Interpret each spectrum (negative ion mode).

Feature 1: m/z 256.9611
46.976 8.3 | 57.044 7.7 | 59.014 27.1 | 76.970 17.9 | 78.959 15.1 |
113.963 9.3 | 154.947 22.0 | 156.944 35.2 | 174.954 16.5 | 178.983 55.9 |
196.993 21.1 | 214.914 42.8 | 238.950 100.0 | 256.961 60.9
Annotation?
Reads as inorganic or metal-containing ion. Retention 705 s. Energy setting: 35.

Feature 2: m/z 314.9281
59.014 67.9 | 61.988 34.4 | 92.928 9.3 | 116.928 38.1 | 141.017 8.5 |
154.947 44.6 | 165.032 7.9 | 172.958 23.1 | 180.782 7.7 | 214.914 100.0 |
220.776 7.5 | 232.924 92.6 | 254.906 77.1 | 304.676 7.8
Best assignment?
Reads as inorganic or metal-containing ion. Retention 707 s. Energy setting: 35.

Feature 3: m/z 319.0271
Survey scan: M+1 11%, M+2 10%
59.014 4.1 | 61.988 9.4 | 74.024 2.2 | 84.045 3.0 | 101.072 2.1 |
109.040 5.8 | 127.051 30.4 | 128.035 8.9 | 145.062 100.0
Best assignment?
Tentative formulas, best first: C9H12N4O5PS- (96% of fragment height). The first would be C9H13N4O5PS as [M-H]-. Low-mass fragments fit 109.040 C5H5N2O-. Retention 710 s. Energy setting: 35.

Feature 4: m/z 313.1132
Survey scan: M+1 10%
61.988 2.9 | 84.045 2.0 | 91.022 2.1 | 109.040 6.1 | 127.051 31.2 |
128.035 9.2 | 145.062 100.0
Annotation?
Assigned ions: 145.062 C5H9N2O3-, 128.035 C5H6NO3-, 127.051 C5H7N2O2-. Ion formula probably C12H17N4O6-. Retention 710 s. Energy setting: 35.

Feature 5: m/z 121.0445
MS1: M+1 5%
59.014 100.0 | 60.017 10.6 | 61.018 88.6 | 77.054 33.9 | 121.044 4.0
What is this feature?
Neutral losses: CO2 to 77.054. Retention 711 s. Energy setting: 35.

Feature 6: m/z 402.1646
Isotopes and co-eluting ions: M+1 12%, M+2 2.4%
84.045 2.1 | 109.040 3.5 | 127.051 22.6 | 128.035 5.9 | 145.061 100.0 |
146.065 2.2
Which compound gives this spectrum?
Low-mass fragments fit 145.061 C5H9N2O3-, 128.035 C5H6NO3-, 127.051 C5H7N2O2-. Retention 711 s. Energy setting: 35.

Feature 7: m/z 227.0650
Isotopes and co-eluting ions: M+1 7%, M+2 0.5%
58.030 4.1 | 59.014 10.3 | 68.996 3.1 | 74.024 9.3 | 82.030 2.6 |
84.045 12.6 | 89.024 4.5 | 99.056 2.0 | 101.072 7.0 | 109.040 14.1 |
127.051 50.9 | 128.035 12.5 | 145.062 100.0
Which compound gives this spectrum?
Low-mass fragments fit 145.062 C5H9N2O3-, 127.051 C5H7N2O2-, 84.045 C4H6NO-. Retention 714 s. Energy setting: 35.

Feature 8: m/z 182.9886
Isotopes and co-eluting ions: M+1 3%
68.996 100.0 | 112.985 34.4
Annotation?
Composition C3HF6O2-; not identified further. This scan alone may not settle the call. Retention 715 s. Energy setting: 35.

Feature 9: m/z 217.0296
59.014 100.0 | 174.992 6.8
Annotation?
Ion C5H12O7P-, likely [M-H]- of C5H13O7P; structure open. What was isolated is the M+2 isotope of that ion. The spectrum may be mixed. Retention 716 s. Energy setting: 35.

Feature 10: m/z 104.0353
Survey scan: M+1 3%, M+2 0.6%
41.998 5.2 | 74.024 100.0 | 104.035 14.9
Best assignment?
Peaks explained: 74.024 C2H4NO2-, 41.998 CNO-. [M-H]- of C3H7NO3; best candidate, uncertain: SERINE, NC(CO)C(=O)O. Class: Carboxylic acids and derivatives. Retention 718 s. Energy setting: 35.
Possible structures for C3H7NO3 [M-H]- (probability): SERINE, NC(CO)C(=O)O 0.52; other 0.48

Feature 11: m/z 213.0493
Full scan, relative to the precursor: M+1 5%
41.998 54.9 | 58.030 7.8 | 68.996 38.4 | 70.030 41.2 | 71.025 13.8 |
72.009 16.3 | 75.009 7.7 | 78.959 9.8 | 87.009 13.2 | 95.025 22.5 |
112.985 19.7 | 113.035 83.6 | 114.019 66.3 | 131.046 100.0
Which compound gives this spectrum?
[M-H+HCOONa]- of C5H10N2O3; best candidate, uncertain: Glutamine, NC(=O)CCC(N)C(=O)O. Class: Carboxylic acids and derivatives. Another ion of the same compound would help confirm this. Retention 719 s. Energy setting: 35.

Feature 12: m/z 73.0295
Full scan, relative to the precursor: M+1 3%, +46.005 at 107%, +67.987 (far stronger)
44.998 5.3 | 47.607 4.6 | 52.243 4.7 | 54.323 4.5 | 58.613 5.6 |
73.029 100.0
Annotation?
Composition C3H5O2-; not identified further. This scan alone may not settle the call. Retention 721 s. Energy setting: 35.

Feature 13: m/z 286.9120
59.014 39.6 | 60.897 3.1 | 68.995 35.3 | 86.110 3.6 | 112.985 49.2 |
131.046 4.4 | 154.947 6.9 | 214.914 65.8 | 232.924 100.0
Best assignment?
Reads as inorganic or metal-containing ion. Retention 722 s. Energy setting: 35.

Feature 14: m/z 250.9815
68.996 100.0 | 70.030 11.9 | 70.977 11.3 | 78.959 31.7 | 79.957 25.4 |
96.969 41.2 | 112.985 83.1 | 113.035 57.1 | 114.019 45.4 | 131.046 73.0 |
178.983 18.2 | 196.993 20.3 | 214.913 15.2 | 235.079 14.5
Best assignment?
No confident match or formula. Retention 722 s. Energy setting: 35.

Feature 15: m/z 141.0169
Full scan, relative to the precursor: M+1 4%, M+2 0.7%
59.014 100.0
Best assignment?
Likely salt cluster ion: C4H6O4Na-. This scan alone may not settle the call. Retention 723 s. Energy setting: 35.

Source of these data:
Organism or sample type: Homo sapiens
Mass spectrometer: Thermo Orbitrap Fusion Lumos Tribrid
Preparation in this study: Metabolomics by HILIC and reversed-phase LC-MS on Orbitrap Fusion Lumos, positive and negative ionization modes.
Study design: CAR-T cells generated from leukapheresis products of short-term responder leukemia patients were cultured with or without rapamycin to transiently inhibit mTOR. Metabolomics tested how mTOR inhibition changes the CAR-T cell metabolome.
Method: HILIC negative mode
Treatment: untreated control
Health: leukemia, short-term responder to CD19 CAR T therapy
Material: CAR-T cells
Data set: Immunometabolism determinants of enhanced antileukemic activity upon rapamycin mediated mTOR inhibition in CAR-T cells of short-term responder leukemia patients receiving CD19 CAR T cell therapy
